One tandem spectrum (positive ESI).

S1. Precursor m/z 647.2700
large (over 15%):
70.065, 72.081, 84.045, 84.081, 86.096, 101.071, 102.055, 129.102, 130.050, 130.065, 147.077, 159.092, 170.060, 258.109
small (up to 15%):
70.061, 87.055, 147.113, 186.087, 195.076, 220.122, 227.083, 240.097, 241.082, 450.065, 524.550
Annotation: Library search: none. Formula: undetermined. By mass alone: 159.092 C10H11N2+, 147.113 C6H15N2O2+, 147.077 C5H11N2O3+, 130.065 C9H8N+, 130.050 C5H8NO3+, 102.055 C4H8NO2+, 101.071 C4H9N2O+, 87.055 C3H7N2O+, 86.096 C5H12N+, 84.081 C5H10N+, 84.045 C4H6NO+, 72.081 C4H10N+, 70.065 C4H8N+. Often a marker: 159.092 (tryptophan immonium), 130.065 (indole methylene), 86.096 (leucine or isoleucine immonium); isomers are possible. Observed at 57 s.

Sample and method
Sample origin: Mus musculus
Instrument: Q Exactive
Preparation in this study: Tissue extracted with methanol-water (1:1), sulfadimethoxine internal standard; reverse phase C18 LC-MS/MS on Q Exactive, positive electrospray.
Extract: methanol-water (1:1)
Method: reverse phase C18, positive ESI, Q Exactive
Material: jejunum
Dataset: ABX 3D Mouse Plates 1-16
